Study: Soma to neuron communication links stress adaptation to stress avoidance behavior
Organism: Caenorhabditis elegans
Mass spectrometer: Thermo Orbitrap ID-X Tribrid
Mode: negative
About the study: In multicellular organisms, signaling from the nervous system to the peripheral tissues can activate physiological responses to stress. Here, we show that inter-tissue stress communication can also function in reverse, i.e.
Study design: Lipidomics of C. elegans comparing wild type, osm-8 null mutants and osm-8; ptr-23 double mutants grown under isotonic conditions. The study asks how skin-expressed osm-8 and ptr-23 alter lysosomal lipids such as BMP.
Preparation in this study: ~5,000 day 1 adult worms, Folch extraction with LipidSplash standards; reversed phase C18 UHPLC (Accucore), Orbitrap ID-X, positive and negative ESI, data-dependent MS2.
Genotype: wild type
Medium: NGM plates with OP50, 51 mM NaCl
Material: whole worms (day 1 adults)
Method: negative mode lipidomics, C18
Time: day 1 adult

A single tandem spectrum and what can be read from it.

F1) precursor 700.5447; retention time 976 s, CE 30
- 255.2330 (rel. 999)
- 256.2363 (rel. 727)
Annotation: Tentative composition C40H75O9-. What was isolated is the M+1 isotope of that ion. (p = 0.71)
